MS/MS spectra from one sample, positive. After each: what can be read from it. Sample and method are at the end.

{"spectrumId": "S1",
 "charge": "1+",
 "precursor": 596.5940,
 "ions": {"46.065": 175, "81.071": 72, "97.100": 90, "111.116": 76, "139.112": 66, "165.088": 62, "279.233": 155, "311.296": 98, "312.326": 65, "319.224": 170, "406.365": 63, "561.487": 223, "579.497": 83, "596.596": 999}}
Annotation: By mass alone: 139.112 C9H15O+, 111.116 C8H15+, 97.100 C7H13+, 46.065 C2H8N+. Formula: undetermined. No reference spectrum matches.

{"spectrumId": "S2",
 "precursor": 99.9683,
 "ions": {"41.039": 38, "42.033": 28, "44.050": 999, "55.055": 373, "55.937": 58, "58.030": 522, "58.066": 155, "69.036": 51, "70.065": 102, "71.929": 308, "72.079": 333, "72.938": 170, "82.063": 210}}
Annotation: Formula: undetermined. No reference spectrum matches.

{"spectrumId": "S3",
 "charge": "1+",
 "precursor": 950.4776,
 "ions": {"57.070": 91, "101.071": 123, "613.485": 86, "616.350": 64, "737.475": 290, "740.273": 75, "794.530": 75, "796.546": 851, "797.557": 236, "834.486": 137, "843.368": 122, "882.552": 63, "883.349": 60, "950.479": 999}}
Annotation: By mass alone: 101.071 C4H9N2O+, 57.070 C4H9+. Formula: undetermined. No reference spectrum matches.

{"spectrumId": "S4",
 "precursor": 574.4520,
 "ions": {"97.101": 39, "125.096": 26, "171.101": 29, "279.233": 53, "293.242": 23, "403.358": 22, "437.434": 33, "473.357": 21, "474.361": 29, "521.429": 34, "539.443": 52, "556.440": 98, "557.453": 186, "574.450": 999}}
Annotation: Mass differences fit H2O to 556.440. By mass alone: 97.101 C7H13+. Formula: undetermined. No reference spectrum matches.

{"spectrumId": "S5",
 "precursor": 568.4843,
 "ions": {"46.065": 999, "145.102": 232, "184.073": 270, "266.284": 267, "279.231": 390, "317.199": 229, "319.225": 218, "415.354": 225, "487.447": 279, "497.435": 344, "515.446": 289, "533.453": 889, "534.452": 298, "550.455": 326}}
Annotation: By mass alone: 145.102 C11H13+, 46.065 C2H8N+. Formula: undetermined. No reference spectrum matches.

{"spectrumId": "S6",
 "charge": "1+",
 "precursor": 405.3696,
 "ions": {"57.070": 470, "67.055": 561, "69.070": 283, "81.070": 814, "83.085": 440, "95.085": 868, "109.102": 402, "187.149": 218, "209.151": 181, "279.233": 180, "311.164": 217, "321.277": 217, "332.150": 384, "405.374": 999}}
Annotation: By mass alone: 109.102 C8H13+, 95.085 C7H11+, 83.085 C6H11+, 81.070 C6H9+, 69.070 C5H9+, 67.055 C5H7+, 57.070 C4H9+. Formula: undetermined. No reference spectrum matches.

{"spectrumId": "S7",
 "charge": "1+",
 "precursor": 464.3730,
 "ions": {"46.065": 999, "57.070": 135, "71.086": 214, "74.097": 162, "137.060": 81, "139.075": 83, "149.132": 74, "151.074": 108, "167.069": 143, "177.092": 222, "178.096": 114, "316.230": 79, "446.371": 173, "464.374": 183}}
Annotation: Ion formula probably C28H50NO4+. Confidence 0.85.
Possible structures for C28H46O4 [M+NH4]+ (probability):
  Didecyl phthalate, CCCCCCCCCCOC(=O)c1ccccc1C(=O)OCCCCCCCCCC: 0.11
  not listed: 0.89
Peaks:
  m/z 46.065 C2H8N+
  m/z 57.070 C4H9+
  m/z 71.086 C5H11+
  m/z 74.097 C4H12N+
  m/z 137.060 C8H9O2+
  m/z 139.075 C8H11O2+
  m/z 149.132 C11H17+
  m/z 151.074 C9H11O2+
  m/z 167.069 C9H11O3+
  m/z 177.092 C11H13O2+
  m/z 464.374 precursor

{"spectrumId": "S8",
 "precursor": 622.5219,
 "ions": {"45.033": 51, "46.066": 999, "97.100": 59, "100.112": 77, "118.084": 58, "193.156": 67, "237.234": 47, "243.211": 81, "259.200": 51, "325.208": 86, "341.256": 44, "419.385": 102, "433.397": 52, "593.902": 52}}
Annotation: By mass alone: 100.112 C6H14N+, 97.100 C7H13+, 46.066 C2H8N+, 45.033 C2H5O+. Formula: undetermined. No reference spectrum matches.

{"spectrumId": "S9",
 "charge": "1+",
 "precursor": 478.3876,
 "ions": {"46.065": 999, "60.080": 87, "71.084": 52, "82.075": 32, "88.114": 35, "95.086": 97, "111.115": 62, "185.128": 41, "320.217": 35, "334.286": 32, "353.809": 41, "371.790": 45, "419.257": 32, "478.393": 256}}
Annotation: By mass alone: 95.086 C7H11+, 60.080 C3H10N+, 46.065 C2H8N+. Formula: undetermined. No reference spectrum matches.

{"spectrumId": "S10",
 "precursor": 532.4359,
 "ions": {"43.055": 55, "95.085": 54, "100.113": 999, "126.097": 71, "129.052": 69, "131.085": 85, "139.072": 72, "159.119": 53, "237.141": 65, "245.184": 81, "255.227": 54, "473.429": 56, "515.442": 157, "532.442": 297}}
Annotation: By mass alone: 131.085 C10H11+, 100.113 C6H14N+, 95.085 C7H11+, 43.055 C3H7+. Formula: undetermined. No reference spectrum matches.

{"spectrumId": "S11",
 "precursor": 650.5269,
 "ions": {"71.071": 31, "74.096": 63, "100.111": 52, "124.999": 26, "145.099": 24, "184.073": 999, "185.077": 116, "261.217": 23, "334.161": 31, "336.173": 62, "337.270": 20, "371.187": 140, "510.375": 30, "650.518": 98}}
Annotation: A weak lead: SM 29:1;O2, C34H69N2O6P, [M+NH4]+. Confidence 0.53.
Peaks:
  m/z 74.096 C4H12N+
  m/z 650.518 precursor

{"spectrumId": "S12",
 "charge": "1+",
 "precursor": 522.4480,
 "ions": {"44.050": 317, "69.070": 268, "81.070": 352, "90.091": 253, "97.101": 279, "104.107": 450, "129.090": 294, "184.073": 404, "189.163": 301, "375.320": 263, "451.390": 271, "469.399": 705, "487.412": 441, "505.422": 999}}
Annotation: Mass differences fit NH3 to 505.422, H2O + NH3 to 487.412. By mass alone: 104.107 C5H14NO+, 97.101 C7H13+, 90.091 C4H12NO+, 81.070 C6H9+, 69.070 C5H9+, 44.050 C2H6N+. Candidate ion formulas, none certain: C27H60N3O6+ (80% of fragment height). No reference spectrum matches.

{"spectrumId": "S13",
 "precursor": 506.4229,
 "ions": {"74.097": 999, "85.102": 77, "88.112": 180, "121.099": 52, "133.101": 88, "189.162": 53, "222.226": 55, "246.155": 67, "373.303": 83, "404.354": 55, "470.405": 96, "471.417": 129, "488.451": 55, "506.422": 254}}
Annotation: By mass alone: 133.101 C10H13+, 88.112 C5H14N+, 85.102 C6H13+, 74.097 C4H12N+. Candidate ion formulas, none certain: C31H56NO4+ (57% of fragment height). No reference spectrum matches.

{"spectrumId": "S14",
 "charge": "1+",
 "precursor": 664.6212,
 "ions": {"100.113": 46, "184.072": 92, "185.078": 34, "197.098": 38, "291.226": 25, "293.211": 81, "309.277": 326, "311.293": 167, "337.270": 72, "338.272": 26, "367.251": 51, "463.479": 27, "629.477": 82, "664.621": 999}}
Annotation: By mass alone: 100.113 C6H14N+. Formula: undetermined. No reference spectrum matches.

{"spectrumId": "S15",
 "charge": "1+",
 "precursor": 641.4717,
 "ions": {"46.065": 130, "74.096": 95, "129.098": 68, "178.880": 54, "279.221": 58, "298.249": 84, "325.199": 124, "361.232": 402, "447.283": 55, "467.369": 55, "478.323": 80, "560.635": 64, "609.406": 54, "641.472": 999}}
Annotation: By mass alone: 74.096 C4H12N+, 46.065 C2H8N+. Formula: undetermined. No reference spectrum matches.

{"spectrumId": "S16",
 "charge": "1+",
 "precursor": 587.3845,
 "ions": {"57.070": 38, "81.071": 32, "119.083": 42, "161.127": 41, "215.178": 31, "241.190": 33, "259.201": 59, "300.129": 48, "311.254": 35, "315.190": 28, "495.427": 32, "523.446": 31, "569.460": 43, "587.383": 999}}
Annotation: By mass alone: 81.071 C6H9+, 57.070 C4H9+. Formula: undetermined. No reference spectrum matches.

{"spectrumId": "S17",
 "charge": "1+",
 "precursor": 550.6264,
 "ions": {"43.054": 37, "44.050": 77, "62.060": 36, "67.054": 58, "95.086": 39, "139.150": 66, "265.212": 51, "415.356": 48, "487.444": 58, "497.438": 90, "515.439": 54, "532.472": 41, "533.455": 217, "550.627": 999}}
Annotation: By mass alone: 95.086 C7H11+, 62.060 C2H8NO+, 44.050 C2H6N+, 43.054 C3H7+. Formula: undetermined. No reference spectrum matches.

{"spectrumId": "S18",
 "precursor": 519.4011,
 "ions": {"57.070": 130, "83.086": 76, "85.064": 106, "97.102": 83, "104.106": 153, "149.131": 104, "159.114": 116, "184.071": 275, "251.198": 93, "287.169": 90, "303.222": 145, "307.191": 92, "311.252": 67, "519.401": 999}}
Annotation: By mass alone: 104.106 C5H14NO+, 83.086 C6H11+, 57.070 C4H9+. Formula: undetermined. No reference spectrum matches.

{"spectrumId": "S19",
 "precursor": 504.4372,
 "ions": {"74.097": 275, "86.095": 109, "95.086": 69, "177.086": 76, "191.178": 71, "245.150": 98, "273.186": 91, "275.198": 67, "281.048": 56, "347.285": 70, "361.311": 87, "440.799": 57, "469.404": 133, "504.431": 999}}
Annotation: By mass alone: 95.086 C7H11+, 74.097 C4H12N+. Formula: undetermined. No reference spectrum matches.

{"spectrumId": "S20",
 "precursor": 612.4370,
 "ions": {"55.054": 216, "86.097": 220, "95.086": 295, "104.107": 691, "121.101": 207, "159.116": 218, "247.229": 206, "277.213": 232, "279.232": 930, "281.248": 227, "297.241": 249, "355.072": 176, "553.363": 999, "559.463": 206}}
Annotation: Mass differences fit C3H9N to 553.363. By mass alone: 121.101 C9H13+, 104.107 C5H14NO+, 95.086 C7H11+, 86.097 C5H12N+, 55.054 C4H7+. Formula: undetermined. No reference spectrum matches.

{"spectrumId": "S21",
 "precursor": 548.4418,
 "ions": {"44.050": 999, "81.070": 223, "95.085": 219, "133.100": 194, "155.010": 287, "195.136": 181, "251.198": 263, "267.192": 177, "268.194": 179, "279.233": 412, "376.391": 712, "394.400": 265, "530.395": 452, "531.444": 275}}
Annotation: By mass alone: 95.085 C7H11+, 81.070 C6H9+, 44.050 C2H6N+. Formula: undetermined. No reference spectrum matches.

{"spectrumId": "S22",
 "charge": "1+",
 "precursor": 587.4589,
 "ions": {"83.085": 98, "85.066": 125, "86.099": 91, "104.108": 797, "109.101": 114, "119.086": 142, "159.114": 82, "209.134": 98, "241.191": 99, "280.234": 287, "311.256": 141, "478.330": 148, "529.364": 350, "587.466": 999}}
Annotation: By mass alone: 119.086 C9H11+, 109.101 C8H13+, 104.108 C5H14NO+, 83.085 C6H11+. Formula: undetermined. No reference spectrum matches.

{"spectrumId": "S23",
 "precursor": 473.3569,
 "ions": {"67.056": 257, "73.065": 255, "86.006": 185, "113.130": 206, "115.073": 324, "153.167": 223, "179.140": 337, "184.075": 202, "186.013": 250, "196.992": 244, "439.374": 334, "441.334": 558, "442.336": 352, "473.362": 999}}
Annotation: Formula: undetermined. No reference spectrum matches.

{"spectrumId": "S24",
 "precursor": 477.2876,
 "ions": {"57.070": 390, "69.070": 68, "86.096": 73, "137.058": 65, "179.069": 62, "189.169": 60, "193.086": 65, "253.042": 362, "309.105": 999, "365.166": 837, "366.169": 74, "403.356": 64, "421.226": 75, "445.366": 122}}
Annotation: By mass alone: 86.096 C5H12N+, 69.070 C5H9+, 57.070 C4H9+. Formula: undetermined. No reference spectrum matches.

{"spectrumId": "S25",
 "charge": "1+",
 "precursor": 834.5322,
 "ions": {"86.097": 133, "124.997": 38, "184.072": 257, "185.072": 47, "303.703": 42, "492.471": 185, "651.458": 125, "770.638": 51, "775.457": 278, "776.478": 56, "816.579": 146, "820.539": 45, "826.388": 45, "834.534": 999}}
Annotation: Mass differences fit C3H9N to 775.457. By mass alone: 86.097 C5H12N+. Formula: undetermined. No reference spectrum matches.

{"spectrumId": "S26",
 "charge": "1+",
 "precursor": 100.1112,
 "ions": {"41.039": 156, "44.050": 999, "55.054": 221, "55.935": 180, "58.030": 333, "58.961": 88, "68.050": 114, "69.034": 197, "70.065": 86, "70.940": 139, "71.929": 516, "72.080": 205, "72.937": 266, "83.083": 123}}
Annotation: Ion C6H14N+, likely [M+H]+ of C6H13N; structure open.

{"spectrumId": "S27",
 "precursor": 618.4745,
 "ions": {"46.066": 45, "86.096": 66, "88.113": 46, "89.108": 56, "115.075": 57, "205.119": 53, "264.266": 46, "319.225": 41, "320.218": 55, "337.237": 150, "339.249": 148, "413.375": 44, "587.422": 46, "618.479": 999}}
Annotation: By mass alone: 89.108 C4H13N2+, 88.113 C5H14N+, 86.096 C5H12N+, 46.066 C2H8N+. Formula: undetermined. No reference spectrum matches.

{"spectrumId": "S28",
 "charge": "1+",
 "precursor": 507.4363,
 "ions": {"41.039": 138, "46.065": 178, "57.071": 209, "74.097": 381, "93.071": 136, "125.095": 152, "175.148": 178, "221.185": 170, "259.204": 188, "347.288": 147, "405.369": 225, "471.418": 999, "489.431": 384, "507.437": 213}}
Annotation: By mass alone: 74.097 C4H12N+, 57.071 C4H9+, 46.065 C2H8N+, 41.039 C3H5+. Formula: undetermined. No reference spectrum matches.

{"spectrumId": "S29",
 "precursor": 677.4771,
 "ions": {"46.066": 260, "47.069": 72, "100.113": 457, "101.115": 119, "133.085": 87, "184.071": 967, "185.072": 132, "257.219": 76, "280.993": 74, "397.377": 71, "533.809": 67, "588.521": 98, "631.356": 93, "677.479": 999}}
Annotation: By mass alone: 46.066 C2H8N+. Formula: undetermined. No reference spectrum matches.

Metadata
Source: Homo sapiens
MS platform: 6545 Q-TOF LC/MS
Study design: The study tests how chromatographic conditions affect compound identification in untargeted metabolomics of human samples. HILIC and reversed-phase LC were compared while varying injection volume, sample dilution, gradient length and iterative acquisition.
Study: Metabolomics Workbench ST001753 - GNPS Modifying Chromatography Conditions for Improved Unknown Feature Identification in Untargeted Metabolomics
Tags: GNPS
